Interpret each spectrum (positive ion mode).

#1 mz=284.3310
MZ:284.331 | y:100 | ion:C19H42N+ (precursor)
MZ:187.225 | y:2
MZ:186.222 | y:18 | ion:C12H28N+ (C7H14 lost)
MZ:172.207 | y:1
MZ:116.144 | y:3 | ion:C7H18N+
MZ:102.129 | y:2 | ion:C6H16N+
MZ:99.082 | y:1
What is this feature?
Tentative composition C19H42N+. Observed at 6.0 min.

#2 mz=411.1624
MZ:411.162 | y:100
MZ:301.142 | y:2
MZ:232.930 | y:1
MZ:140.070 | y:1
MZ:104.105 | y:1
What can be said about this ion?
Composition C18H28NaO9+; not identified further. Another ion of the same compound would help confirm this. Observed at 5.9 min.

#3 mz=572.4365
MZ:555.422 | y:5
MZ:415.260 | y:3
MZ:371.233 | y:3
MZ:311.195 | y:3
MZ:282.272 | y:3
MZ:236.907 | y:3
MZ:229.219 | y:9 | ion:C14H29O2+
MZ:185.191 | y:3
MZ:177.112 | y:19 | ion:C8H17O4+
MZ:140.070 | y:3
MZ:133.086 | y:61 | ion:C6H13O3+
MZ:117.092 | y:5 | ion:C6H13O2+
MZ:107.072 | y:3
MZ:90.064 | y:3
MZ:89.060 | y:100 | ion:C4H9O2+
MZ:87.045 | y:6 | ion:C4H7O2+
MZ:85.102 | y:20 | ion:C6H13+
MZ:83.087 | y:3
What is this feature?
[M+NH4]+ of C28H58O10; a weak lead is CCCCCCCCCCOCCOCCOCCOCCOCCOCCOCCOCCOCCO or something close to it. Observed at 6.0 min.
Ranked candidates for C28H58O10 [M+NH4]+: CCCCCCCCCCOCCOCCOCCOCCOCCOCCOCCOCCOCCO 51% | CC(C)CCCCCCCOCCOCCOCCOCCOCCOCCOCCOCCOCCO 4% | other 45%

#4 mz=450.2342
MZ:434.210 | y:23
MZ:433.207 | y:81 | ion:C20H33O10+ (NH3 lost)
MZ:433.151 | y:3
MZ:389.188 | y:8
MZ:217.110 | y:18
MZ:174.086 | y:2
MZ:173.081 | y:24 | ion:C8H13O4+
MZ:156.074 | y:12
MZ:155.070 | y:100 | ion:C8H11O3+
MZ:129.056 | y:3
MZ:127.077 | y:2
MZ:111.044 | y:11 | ion:C6H7O2+
MZ:83.050 | y:4
Identity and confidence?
[M+NH4]+ of C20H32O10, probably 1,4,7,14,17,20-hexaoxacyclohexacosane-8,13,21,26-tetrone, O=C1CCCCC(=O)OCCOCCOC(=O)CCCCC(=O)OCCOCCO1. Likely class: Carboxylic acids and derivatives. Observed at 6.0 min.
Ranked candidates for C20H32O10 [M+NH4]+: 1,4,7,14,17,20-hexaoxacyclohexacosane-8,13,21,26-tetrone, O=C1CCCCC(=O)OCCOCCOC(=O)CCCCC(=O)OCCOCCO1 74% | other 26%

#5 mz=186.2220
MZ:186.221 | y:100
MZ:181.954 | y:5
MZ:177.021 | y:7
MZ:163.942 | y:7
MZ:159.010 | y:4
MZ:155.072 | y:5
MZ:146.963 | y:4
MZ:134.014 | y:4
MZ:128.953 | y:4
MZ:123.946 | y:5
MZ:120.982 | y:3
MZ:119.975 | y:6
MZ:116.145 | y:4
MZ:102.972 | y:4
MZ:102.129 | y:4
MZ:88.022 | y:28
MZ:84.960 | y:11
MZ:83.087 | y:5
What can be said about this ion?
Fragments with one fitting formula: 116.145 C7H18N+, 102.129 C6H16N+. No confident formula. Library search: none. Observed at 6.0 min.

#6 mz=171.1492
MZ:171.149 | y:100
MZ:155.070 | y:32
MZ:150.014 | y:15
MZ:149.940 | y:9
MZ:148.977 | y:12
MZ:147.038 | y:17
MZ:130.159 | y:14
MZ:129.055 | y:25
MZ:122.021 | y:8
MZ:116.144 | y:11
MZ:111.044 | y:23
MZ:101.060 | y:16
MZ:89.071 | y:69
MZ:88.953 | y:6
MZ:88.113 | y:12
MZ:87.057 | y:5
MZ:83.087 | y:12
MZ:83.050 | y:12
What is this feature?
Ion C9H19N2O+, likely [M+H]+ of C9H18N2O; structure open. Observed at 6.1 min.

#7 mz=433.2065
MZ:433.206 | y:35 | ion:C20H33O10+ (precursor)
MZ:389.180 | y:8 | ion:C18H29O9+ (C2H4O lost)
MZ:261.132 | y:2
MZ:217.107 | y:15 | ion:C10H17O5+
MZ:174.084 | y:2
MZ:173.081 | y:22 | ion:C8H13O4+
MZ:156.073 | y:9
MZ:155.070 | y:100 | ion:C8H11O3+
MZ:129.055 | y:6 | ion:C6H9O3+
MZ:127.075 | y:5 | ion:C7H11O2+
MZ:113.060 | y:2
MZ:111.044 | y:13 | ion:C6H7O2+
MZ:101.060 | y:2
MZ:83.050 | y:8 | ion:C5H7O+
Which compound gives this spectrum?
Tentatively 1,4,7,14,17,20-hexaoxacyclohexacosane-8,13,21,26-tetrone, O=C1CCCCC(=O)OCCOCCOC(=O)CCCCC(=O)OCCOCCO1 (C20H32O10, [M+H]+). Likely class: Carboxylic acids and derivatives. Observed at 6.2 min.
Ranked candidates for C20H32O10 [M+H]+: 1,4,7,14,17,20-hexaoxacyclohexacosane-8,13,21,26-tetrone, O=C1CCCCC(=O)OCCOCCOC(=O)CCCCC(=O)OCCOCCO1 67% | other 33%

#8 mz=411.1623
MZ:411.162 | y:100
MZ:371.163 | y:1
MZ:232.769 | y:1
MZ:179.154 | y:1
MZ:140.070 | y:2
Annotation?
Composition C18H28NaO9+; not identified further. Another ion of the same compound would help confirm this. Observed at 6.0 min.

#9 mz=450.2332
MZ:435.220 | y:4
MZ:434.210 | y:21
MZ:433.207 | y:100 | ion:C20H33O10+ (NH3 lost)
MZ:433.150 | y:4
MZ:389.179 | y:9 | ion:C18H29O9+ (C2H7NO lost)
MZ:345.158 | y:2
MZ:217.107 | y:19 | ion:C10H17O5+
MZ:173.081 | y:21 | ion:C8H13O4+
MZ:156.074 | y:10
MZ:155.070 | y:94 | ion:C8H11O3+
MZ:129.056 | y:5 | ion:C6H9O3+
MZ:127.077 | y:5 | ion:C7H11O2+
MZ:111.044 | y:11 | ion:C6H7O2+
MZ:83.050 | y:3
What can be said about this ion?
[M+NH4]+ of C20H32O10, probably 1,4,7,14,17,20-hexaoxacyclohexacosane-8,13,21,26-tetrone, O=C1CCCCC(=O)OCCOCCOC(=O)CCCCC(=O)OCCOCCO1. Likely class: Carboxylic acids and derivatives. Observed at 5.9 min.
Ranked candidates for C20H32O10 [M+NH4]+: 1,4,7,14,17,20-hexaoxacyclohexacosane-8,13,21,26-tetrone, O=C1CCCCC(=O)OCCOCCOC(=O)CCCCC(=O)OCCOCCO1 74% | other 26%

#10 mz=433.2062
MZ:433.206 | y:40 | ion:C20H33O10+ (precursor)
MZ:389.180 | y:9 | ion:C18H29O9+ (C2H4O lost)
MZ:345.155 | y:2
MZ:261.133 | y:2
MZ:217.107 | y:16 | ion:C10H17O5+
MZ:199.096 | y:2
MZ:174.084 | y:3
MZ:173.081 | y:22 | ion:C8H13O4+
MZ:156.074 | y:10
MZ:155.070 | y:100 | ion:C8H11O3+
MZ:129.055 | y:5 | ion:C6H9O3+
MZ:127.076 | y:4 | ion:C7H11O2+
MZ:111.044 | y:13 | ion:C6H7O2+
MZ:101.060 | y:2
MZ:83.050 | y:6 | ion:C5H7O+
Which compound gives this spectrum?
Tentatively 1,4,7,14,17,20-hexaoxacyclohexacosane-8,13,21,26-tetrone, O=C1CCCCC(=O)OCCOCCOC(=O)CCCCC(=O)OCCOCCO1 (C20H32O10, [M+H]+). Likely class: Carboxylic acids and derivatives. Observed at 6.1 min.
Ranked candidates for C20H32O10 [M+H]+: 1,4,7,14,17,20-hexaoxacyclohexacosane-8,13,21,26-tetrone, O=C1CCCCC(=O)OCCOCCOC(=O)CCCCC(=O)OCCOCCO1 67% | other 33%

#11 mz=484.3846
MZ:468.370 | y:7
MZ:467.358 | y:17 | ion:C24H51O8+ (NH3 lost)
MZ:327.207 | y:7 | ion:C14H31O8+
MZ:273.245 | y:5
MZ:229.220 | y:7 | ion:C14H29O2+
MZ:221.142 | y:3
MZ:185.192 | y:2
MZ:177.112 | y:18 | ion:C8H17O4+
MZ:141.165 | y:2
MZ:134.090 | y:3
MZ:133.086 | y:55 | ion:C6H13O3+
MZ:117.092 | y:3
MZ:107.071 | y:3
MZ:89.060 | y:100 | ion:C4H9O2+
MZ:85.102 | y:26 | ion:C6H13+
What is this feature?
[M+NH4]+ of C24H50O8; a weak lead is CCCCCCCCCCOCCOCCOCCOCCOCCOCCOCCO or something close to it. Likely class: Organooxygen compounds. Observed at 6.2 min.
Ranked candidates for C24H50O8 [M+NH4]+: CCCCCCCCCCOCCOCCOCCOCCOCCOCCOCCO 66% | other 34%

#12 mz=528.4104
MZ:512.392 | y:2
MZ:511.384 | y:11 | ion:C26H55O9+ (NH3 lost)
MZ:371.235 | y:7
MZ:273.248 | y:6
MZ:229.220 | y:8 | ion:C14H29O2+
MZ:177.112 | y:20 | ion:C8H17O4+
MZ:141.165 | y:3
MZ:140.070 | y:2
MZ:134.091 | y:2
MZ:133.086 | y:56 | ion:C6H13O3+
MZ:117.092 | y:8 | ion:C6H13O2+
MZ:107.072 | y:5 | ion:C4H11O3+
MZ:90.064 | y:5
MZ:89.060 | y:100 | ion:C4H9O2+
MZ:87.045 | y:3
MZ:85.102 | y:28 | ion:C6H13+
MZ:83.087 | y:2
What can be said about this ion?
[M+NH4]+ of C26H54O9; a weak lead is CCCCCCCCCCOCCOCCOCCOCCOCCOCCOCCOCCO or something close to it. Likely class: Organooxygen compounds. Observed at 6.1 min.
Ranked candidates for C26H54O9 [M+NH4]+: CCCCCCCCCCOCCOCCOCCOCCOCCOCCOCCOCCO 69% | other 31%

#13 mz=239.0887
MZ:239.089 | y:100 | ion:C10H16NaO5+ (precursor)
MZ:200.239 | y:6
MZ:163.040 | y:2
MZ:155.976 | y:2
MZ:133.087 | y:3 | ion:C6H13O3+
MZ:123.118 | y:2
MZ:121.102 | y:2 | ion:C9H13+
MZ:109.102 | y:6 | ion:C8H13+
MZ:107.087 | y:2 | ion:C8H11+
MZ:105.035 | y:2 | ion:C7H5O+
MZ:99.082 | y:2 | ion:C6H11O+
MZ:97.102 | y:2 | ion:C7H13+
MZ:95.087 | y:8 | ion:C7H11+
MZ:89.061 | y:11 | ion:C4H9O2+
MZ:85.102 | y:2 | ion:C6H13+
MZ:84.961 | y:3
MZ:83.087 | y:3 | ion:C6H11+
MZ:81.071 | y:3 | ion:C6H9+
Best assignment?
Tentatively Lactone G (AA-DEG), O=C1CCCCC(=O)OCCOCCO1 (C10H16O5, [M+Na]+). Another ion of the same compound would help confirm this. Observed at 5.9 min.

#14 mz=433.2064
MZ:433.206 | y:37 | ion:C20H33O10+ (precursor)
MZ:390.182 | y:2
MZ:389.180 | y:9 | ion:C18H29O9+ (C2H4O lost)
MZ:261.133 | y:2
MZ:218.111 | y:2
MZ:217.107 | y:17 | ion:C10H17O5+
MZ:174.084 | y:2
MZ:173.081 | y:22 | ion:C8H13O4+
MZ:156.074 | y:9
MZ:155.070 | y:100 | ion:C8H11O3+
MZ:129.055 | y:6 | ion:C6H9O3+
MZ:127.076 | y:5 | ion:C7H11O2+
MZ:111.044 | y:13 | ion:C6H7O2+
MZ:101.060 | y:2
MZ:83.050 | y:6 | ion:C5H7O+
Which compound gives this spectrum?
Tentatively 1,4,7,14,17,20-hexaoxacyclohexacosane-8,13,21,26-tetrone, O=C1CCCCC(=O)OCCOCCOC(=O)CCCCC(=O)OCCOCCO1 (C20H32O10, [M+H]+). Observed at 5.9 min.
Ranked candidates for C20H32O10 [M+H]+: 1,4,7,14,17,20-hexaoxacyclohexacosane-8,13,21,26-tetrone, O=C1CCCCC(=O)OCCOCCOC(=O)CCCCC(=O)OCCOCCO1 67% | other 33%

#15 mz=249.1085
MZ:249.109 | y:100 | ion:C12H18NaO4+ (precursor)
MZ:226.957 | y:7
MZ:203.941 | y:4
MZ:193.063 | y:5
MZ:161.083 | y:6 | ion:C7H13O4+ (C5H5Na lost)
MZ:111.046 | y:4 | ion:C6H7O2+
MZ:95.086 | y:5 | ion:C7H11+
MZ:84.961 | y:4
MZ:81.071 | y:25 | ion:C6H9+
MZ:79.055 | y:6 | ion:C6H7+
Annotation?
Tentative composition C12H18NaO4+. This scan alone may not settle the call. Observed at 5.9 min.

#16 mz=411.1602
MZ:411.162 | y:100 | ion:C18H28NaO9+ (precursor)
MZ:341.045 | y:1
MZ:301.144 | y:4 | ion:C16H22NaO4+
MZ:190.960 | y:1
MZ:189.018 | y:1
MZ:164.804 | y:1
MZ:153.863 | y:1
MZ:140.069 | y:2
MZ:133.087 | y:2 | ion:C6H13O3+
Annotation?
Ion C18H28NaO9+, likely [M+Na]+ of C18H28O9; structure open. Another ion of the same compound would help confirm this. Observed at 6.2 min.

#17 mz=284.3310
MZ:284.331 | y:100 | ion:C19H42N+ (precursor)
MZ:268.304 | y:1
MZ:220.909 | y:1
MZ:187.228 | y:4
MZ:186.222 | y:23 | ion:C12H28N+ (C7H14 lost)
MZ:172.207 | y:1
MZ:116.144 | y:1 | ion:C7H18N+
MZ:102.129 | y:2 | ion:C6H16N+
MZ:99.082 | y:3
MZ:97.102 | y:1 | ion:C7H13+
MZ:95.087 | y:1
MZ:89.061 | y:1
MZ:83.087 | y:2 | ion:C6H11+
MZ:81.071 | y:1
Best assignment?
Tentative composition C19H42N+. Observed at 6.1 min.

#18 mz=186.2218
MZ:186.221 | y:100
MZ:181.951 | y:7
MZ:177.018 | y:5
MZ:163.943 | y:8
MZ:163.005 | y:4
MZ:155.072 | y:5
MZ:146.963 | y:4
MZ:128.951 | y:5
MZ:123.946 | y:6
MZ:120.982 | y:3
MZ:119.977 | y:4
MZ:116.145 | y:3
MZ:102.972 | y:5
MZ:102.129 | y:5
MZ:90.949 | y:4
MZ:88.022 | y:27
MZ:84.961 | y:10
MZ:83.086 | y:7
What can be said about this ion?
Tentative composition C12H28N+. Possibly formed in the source. Observed at 5.9 min.

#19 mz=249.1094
MZ:249.109 | y:100 | ion:C12H18NaO4+ (precursor)
MZ:226.955 | y:8
MZ:225.047 | y:6
MZ:193.063 | y:10
MZ:192.914 | y:6
MZ:173.083 | y:6 | ion:C8H13O4+ (C4H5Na lost)
MZ:167.084 | y:7
MZ:165.797 | y:5
MZ:161.097 | y:16 | ion:C11H13O+ (CH5NaO3 lost)
MZ:150.069 | y:6
MZ:146.819 | y:5
MZ:124.088 | y:8
MZ:111.046 | y:7 | ion:C6H7O2+
MZ:109.103 | y:5 | ion:C8H13+
MZ:95.087 | y:8 | ion:C7H11+
MZ:93.071 | y:5 | ion:C7H9+
MZ:83.087 | y:7 | ion:C6H11+
MZ:81.071 | y:19 | ion:C6H9+
Annotation?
Tentative composition C12H18NaO4+. This scan alone may not settle the call. Observed at 6.1 min.

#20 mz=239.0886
MZ:239.089 | y:100 | ion:C10H16NaO5+ (precursor)
MZ:219.966 | y:1
MZ:200.239 | y:2
MZ:195.142 | y:1
MZ:163.040 | y:2
MZ:159.968 | y:1
MZ:133.087 | y:2 | ion:C6H13O3+
MZ:123.118 | y:2
MZ:121.065 | y:1 | ion:C8H9O+
MZ:109.103 | y:3 | ion:C8H13+
MZ:105.071 | y:1 | ion:C8H9+
MZ:105.035 | y:2 | ion:C7H5O+
MZ:97.102 | y:2 | ion:C7H13+
MZ:95.087 | y:5 | ion:C7H11+
MZ:89.060 | y:11 | ion:C4H9O2+
MZ:84.961 | y:5
MZ:83.087 | y:2 | ion:C6H11+
MZ:81.071 | y:2 | ion:C6H9+
Which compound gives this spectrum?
Tentatively Lactone G (AA-DEG), O=C1CCCCC(=O)OCCOCCO1 (C10H16O5, [M+Na]+). Another ion of the same compound would help confirm this. Observed at 6.0 min.

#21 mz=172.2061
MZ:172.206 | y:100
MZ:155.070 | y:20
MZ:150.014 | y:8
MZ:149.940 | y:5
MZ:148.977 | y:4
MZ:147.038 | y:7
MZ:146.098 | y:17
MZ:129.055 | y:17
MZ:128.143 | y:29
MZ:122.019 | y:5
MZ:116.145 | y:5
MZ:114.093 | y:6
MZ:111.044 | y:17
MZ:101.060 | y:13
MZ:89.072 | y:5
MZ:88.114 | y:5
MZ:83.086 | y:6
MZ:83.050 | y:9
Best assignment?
Tentative composition C11H26N+. Possibly formed in the source. Observed at 6.1 min.

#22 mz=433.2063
MZ:433.206 | y:36 | ion:C20H33O10+ (precursor)
MZ:389.180 | y:8 | ion:C18H29O9+ (C2H4O lost)
MZ:345.155 | y:2
MZ:261.133 | y:2
MZ:218.110 | y:2
MZ:217.107 | y:16 | ion:C10H17O5+
MZ:199.097 | y:2
MZ:174.084 | y:2
MZ:173.081 | y:22 | ion:C8H13O4+
MZ:156.074 | y:11
MZ:155.070 | y:100 | ion:C8H11O3+
MZ:129.055 | y:6 | ion:C6H9O3+
MZ:127.075 | y:4
MZ:113.060 | y:2
MZ:111.044 | y:14 | ion:C6H7O2+
MZ:101.060 | y:2
MZ:83.050 | y:7 | ion:C5H7O+
Annotation?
Tentatively 1,4,7,14,17,20-hexaoxacyclohexacosane-8,13,21,26-tetrone, O=C1CCCCC(=O)OCCOCCOC(=O)CCCCC(=O)OCCOCCO1 (C20H32O10, [M+H]+). Observed at 6.0 min.
Ranked candidates for C20H32O10 [M+H]+: 1,4,7,14,17,20-hexaoxacyclohexacosane-8,13,21,26-tetrone, O=C1CCCCC(=O)OCCOCCOC(=O)CCCCC(=O)OCCOCCO1 67% | other 33%

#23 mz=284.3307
MZ:284.331 | y:100 | ion:C19H42N+ (precursor)
MZ:187.225 | y:3
MZ:186.221 | y:22 | ion:C12H28N+ (C7H14 lost)
MZ:102.128 | y:2 | ion:C6H16N+
MZ:99.082 | y:1
Identity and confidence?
Tentative composition C19H42N+. Observed at 5.9 min.

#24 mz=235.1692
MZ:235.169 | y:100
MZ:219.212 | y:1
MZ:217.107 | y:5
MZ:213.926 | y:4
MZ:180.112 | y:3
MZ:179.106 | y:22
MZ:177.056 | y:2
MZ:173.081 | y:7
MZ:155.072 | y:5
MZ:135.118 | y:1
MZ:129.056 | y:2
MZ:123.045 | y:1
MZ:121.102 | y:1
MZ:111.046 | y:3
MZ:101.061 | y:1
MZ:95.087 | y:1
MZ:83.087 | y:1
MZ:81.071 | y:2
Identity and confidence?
Tentative composition C15H23O2+. Observed at 6.1 min.

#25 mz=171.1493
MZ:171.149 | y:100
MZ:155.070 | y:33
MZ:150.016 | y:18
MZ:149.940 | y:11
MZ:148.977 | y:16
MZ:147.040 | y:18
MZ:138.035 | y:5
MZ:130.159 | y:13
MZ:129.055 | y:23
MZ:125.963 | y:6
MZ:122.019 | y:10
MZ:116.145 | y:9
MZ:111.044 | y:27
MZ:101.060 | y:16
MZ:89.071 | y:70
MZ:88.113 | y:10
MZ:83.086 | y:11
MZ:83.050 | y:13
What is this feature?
Ion C9H19N2O+, likely [M+H]+ of C9H18N2O; structure open. Observed at 6.0 min.

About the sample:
Organism: Homo sapiens
Acquired on: Q Exactive
Preparation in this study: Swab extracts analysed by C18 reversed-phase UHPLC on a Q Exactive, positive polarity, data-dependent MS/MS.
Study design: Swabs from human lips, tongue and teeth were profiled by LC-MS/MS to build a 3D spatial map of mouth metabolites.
Method: C18 RP-UHPLC, Q Exactive, positive mode
Material: mouth swab
Project: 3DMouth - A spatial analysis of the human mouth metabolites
